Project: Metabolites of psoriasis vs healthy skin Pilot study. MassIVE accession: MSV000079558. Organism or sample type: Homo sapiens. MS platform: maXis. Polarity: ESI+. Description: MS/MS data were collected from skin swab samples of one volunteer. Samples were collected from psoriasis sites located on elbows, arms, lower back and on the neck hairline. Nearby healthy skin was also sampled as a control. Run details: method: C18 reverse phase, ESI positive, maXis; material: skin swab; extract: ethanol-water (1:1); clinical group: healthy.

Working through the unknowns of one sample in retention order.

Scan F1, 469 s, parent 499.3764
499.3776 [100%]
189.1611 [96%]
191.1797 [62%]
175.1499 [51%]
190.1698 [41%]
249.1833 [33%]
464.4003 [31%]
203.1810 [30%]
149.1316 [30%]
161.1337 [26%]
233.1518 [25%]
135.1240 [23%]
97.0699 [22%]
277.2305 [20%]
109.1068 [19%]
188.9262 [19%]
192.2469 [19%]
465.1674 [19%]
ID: [M+Na]+ of C30H52O4; best candidate, uncertain: Protopanaxatriol, CC(C)=CCCC(C)(O)C1CCC2(C)C1C(O)CC1C3(C)CCC(O)C(C)(C)C3C(O)CC12C.

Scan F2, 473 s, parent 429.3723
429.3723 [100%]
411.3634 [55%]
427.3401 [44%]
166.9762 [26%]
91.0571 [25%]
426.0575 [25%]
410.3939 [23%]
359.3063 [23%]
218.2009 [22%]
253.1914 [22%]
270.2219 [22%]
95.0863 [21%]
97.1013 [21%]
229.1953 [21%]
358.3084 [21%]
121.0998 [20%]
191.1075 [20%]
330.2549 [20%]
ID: Tentative composition C29H49O2+. Some main peaks are unassigned, so the spectrum may be mixed.

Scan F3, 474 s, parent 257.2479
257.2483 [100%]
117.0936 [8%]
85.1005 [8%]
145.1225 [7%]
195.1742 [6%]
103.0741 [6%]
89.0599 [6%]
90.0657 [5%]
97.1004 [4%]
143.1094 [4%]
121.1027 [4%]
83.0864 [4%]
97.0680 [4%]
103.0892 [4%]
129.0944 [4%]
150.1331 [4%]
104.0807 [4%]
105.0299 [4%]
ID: Composition C16H33O2+; not identified further.

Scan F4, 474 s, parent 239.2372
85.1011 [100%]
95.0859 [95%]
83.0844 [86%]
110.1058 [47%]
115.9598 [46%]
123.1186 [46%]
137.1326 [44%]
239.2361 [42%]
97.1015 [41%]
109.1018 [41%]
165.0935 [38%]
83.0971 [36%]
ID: Ion C16H31O+, likely [M+H-H2O]+ of C16H32O2; structure open. Likely class: Fatty Acyls. A better scan would help confirm this. Confidence 0.89.
Structure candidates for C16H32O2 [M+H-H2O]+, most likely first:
- Palmitic acid, CCCCCCCCCCCCCCCC(=O)O 0.30
- 1-hydroxyhexadecan-4-one, CCCCCCCCCCCCC(=O)CCCO 0.04
- something else 0.66

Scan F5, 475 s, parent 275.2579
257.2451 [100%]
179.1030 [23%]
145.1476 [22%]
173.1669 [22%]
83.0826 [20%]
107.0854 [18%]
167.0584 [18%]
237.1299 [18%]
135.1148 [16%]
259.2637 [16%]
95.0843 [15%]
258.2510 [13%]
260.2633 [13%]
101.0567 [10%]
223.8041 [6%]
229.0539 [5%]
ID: Composition C16H35O3+; not identified further. A better scan would help confirm this.

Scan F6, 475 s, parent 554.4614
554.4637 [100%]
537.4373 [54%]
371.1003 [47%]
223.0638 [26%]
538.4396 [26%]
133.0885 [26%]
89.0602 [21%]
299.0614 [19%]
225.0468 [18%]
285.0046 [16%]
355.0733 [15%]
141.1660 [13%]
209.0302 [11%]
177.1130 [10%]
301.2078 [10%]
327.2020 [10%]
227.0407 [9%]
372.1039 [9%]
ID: Tentative composition C29H64NO8+. This spectrum alone may not be enough to confirm it.

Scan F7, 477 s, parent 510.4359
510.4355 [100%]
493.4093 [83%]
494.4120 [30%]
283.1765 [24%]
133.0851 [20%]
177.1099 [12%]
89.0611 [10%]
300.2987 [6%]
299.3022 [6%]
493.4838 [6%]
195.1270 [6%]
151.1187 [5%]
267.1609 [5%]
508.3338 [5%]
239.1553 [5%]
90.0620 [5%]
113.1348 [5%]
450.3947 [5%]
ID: Tentatively CCCCCCCCCCCCCCCOCCOCCOCCOCCOCCOCCO or a related isomer (C27H56O7, [M+NH4]+). A better scan would help confirm this. Confidence 0.52.
Structure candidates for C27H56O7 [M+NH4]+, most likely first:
- CCCCCCCCCCCCCCCOCCOCCOCCOCCOCCOCCO 0.52
- something else 0.48

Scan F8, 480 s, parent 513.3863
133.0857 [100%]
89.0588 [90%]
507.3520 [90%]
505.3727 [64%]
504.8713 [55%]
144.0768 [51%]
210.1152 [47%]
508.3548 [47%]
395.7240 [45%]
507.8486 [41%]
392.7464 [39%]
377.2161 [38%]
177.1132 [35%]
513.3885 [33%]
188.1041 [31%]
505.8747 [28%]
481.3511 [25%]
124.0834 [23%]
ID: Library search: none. No formula scored well. Low-mass fragments fit 144.0768 C5H10N3O2+, 133.0857 C6H13O3+. Often a marker: 133.0857 (polyethylene glycol unit); isomers are possible.

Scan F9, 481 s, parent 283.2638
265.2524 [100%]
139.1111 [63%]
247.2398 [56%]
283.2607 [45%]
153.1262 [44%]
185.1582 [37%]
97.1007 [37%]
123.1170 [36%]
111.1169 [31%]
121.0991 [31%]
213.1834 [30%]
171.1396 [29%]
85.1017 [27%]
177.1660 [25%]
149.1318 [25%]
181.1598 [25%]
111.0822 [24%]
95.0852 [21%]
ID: Composition C18H35O2+; not identified further.

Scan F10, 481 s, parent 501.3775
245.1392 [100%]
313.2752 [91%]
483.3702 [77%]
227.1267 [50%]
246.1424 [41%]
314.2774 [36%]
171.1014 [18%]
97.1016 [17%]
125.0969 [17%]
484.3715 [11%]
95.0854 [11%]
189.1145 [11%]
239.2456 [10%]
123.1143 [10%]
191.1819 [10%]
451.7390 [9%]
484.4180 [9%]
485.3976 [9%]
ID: Tentative composition C28H53O7+. This ion alone may not settle the call.

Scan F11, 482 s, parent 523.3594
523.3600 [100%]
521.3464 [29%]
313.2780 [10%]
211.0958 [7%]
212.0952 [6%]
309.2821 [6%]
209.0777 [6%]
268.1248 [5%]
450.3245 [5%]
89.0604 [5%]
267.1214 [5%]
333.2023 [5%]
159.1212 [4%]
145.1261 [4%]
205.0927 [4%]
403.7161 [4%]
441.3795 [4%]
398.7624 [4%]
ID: Tentative composition C28H52NaO7+. This ion alone may not settle the call.

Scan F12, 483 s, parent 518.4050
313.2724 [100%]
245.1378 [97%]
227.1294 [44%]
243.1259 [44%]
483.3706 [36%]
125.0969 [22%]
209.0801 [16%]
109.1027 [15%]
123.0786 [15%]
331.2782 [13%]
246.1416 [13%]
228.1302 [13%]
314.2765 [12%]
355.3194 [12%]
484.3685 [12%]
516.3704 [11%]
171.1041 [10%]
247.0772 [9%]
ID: Composition C28H56NO7+; not identified further. Likely class: Glycerolipids. A better scan would help confirm this. Confidence 0.98.

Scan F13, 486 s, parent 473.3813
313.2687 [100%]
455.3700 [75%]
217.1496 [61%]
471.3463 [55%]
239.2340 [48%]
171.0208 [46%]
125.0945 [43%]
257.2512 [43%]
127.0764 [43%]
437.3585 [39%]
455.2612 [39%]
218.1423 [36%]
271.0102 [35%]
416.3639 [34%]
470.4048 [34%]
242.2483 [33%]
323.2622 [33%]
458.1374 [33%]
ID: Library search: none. No formula scored well. Losses from the precursor: H2O to 455.3700, 2 H2O to 437.3585.

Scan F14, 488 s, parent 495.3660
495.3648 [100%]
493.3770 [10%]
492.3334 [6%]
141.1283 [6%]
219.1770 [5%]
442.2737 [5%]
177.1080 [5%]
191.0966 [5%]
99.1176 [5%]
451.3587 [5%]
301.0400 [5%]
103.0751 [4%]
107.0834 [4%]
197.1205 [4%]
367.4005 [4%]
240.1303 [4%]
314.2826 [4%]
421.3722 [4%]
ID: Composition C27H52NaO6+; not identified further. This ion alone may not settle the call.

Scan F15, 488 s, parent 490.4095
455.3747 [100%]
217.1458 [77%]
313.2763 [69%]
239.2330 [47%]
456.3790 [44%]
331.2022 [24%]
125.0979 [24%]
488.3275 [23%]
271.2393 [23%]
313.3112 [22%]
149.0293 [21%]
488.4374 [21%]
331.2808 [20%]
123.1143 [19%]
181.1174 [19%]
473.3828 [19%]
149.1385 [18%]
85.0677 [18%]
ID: Tentative composition C27H56NO6+. This ion alone may not settle the call. Some main peaks are unassigned, so the spectrum may be mixed.

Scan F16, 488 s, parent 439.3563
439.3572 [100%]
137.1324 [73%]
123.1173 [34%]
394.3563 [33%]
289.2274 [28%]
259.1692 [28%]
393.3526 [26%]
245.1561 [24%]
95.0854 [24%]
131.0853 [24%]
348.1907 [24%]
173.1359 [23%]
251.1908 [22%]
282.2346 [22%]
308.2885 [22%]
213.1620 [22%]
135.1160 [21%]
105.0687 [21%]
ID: Tentative composition C30H47O2+.

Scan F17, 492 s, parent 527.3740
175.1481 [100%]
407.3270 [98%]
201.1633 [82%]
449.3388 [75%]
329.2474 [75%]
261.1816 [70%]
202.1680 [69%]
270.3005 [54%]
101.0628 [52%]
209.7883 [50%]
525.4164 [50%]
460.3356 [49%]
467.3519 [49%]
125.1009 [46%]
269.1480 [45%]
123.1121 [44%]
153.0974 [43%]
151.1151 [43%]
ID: Composition C33H51O5+; not identified further. Some main peaks are unassigned, so the spectrum may be mixed.

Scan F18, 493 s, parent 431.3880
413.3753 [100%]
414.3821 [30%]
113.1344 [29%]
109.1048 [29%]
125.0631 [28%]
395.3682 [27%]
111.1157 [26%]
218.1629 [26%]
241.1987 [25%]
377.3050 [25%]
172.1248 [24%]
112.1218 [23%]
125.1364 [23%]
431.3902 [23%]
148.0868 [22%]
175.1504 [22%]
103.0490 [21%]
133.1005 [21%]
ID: Tentative composition C29H51O2+. Some main peaks are unassigned, so the spectrum may be mixed.

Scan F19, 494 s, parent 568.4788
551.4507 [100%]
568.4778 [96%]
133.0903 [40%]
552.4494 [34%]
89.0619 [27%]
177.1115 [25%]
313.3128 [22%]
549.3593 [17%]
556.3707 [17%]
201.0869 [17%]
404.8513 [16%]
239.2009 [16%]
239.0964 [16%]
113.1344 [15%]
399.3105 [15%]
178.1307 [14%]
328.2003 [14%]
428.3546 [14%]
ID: Ion C30H66NO8+, likely [M+NH4]+ of C30H62O8; structure open.

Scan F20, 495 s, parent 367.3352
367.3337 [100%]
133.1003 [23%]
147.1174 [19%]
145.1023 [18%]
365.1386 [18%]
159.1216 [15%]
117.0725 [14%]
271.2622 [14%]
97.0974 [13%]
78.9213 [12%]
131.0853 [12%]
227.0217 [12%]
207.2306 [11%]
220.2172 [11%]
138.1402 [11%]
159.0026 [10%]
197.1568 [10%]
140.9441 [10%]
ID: Tentative composition C27H43+. A better scan would help confirm this.

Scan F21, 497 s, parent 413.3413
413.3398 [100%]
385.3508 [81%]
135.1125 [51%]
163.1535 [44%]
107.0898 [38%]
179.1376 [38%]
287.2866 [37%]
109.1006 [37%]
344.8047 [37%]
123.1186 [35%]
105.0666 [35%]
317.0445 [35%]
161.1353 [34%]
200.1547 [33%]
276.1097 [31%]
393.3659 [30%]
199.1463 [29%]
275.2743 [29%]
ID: Tentative composition C28H45O2+. Some main peaks are unassigned, so the spectrum may be mixed.

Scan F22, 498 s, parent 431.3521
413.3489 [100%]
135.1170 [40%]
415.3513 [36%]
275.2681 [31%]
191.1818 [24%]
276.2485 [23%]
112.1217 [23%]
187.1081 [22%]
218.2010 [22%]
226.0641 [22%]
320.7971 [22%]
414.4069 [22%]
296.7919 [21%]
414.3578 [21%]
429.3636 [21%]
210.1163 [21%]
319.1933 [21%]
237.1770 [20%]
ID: Tentative composition C28H47O3+. Some main peaks are unassigned, so the spectrum may be mixed.

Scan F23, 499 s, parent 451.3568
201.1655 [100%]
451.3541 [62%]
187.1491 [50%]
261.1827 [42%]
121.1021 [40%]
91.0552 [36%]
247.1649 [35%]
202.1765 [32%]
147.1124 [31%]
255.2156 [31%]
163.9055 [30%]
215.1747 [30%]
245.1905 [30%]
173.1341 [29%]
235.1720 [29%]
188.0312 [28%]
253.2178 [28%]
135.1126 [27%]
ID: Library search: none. No formula scored well. Low-mass fragments fit 147.1124 C6H15N2O2+, 135.1126 C5H15N2O2+.

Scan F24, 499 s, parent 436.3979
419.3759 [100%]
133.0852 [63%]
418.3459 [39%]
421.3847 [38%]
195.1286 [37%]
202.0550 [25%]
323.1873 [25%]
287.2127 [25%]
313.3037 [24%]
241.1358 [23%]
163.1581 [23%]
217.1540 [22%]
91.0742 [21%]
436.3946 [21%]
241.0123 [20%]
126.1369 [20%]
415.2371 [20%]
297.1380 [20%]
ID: Tentative composition C24H54NO5+. A better scan would help confirm this. Some main peaks are unassigned, so the spectrum may be mixed.

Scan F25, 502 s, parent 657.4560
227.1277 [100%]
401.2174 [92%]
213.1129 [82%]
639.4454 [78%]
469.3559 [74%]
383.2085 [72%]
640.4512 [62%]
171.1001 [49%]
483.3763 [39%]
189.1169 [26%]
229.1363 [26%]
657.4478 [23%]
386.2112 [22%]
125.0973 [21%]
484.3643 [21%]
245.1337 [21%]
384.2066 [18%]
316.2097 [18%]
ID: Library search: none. No formula scored well. Losses from the precursor: H2O to 639.4454.
